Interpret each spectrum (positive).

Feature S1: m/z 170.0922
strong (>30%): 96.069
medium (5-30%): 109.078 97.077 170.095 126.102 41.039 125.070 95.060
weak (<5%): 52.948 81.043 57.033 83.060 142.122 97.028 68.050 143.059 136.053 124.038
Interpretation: The ion is C7H12N3O2+. This scan alone may not settle the call. RT = 40.3 min

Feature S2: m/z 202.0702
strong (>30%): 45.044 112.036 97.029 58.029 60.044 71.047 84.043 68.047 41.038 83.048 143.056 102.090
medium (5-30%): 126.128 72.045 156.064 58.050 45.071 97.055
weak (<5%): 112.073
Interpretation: Best ion formula, uncertain: C8H12NO5+. This scan alone may not settle the call. RT = 40.4 min

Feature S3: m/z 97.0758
strong (>30%): 97.076 [C5H9N2+ (precursor)] 41.039 [C3H5+]
medium (5-30%): 56.049 [C3H6N+] 42.034 [C2H4N+] 70.066 [C4H8N+] 43.055 [C3H7+] 69.052 95.058
weak (<5%): 54.036 82.049 41.062 70.087
Interpretation: The ion is C5H9N2+. This scan alone may not settle the call. Estimated probability 0.96. RT = 40.6 min

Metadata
Organism: Homo sapiens
Instrument: 6545 Q-TOF LC/MS
Study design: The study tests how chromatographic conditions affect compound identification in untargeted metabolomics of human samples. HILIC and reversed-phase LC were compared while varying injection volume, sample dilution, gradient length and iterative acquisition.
Dose: 15 uL injection
Dataset: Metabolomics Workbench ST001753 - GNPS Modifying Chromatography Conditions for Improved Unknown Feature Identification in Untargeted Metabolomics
Tags: GNPS
Accession: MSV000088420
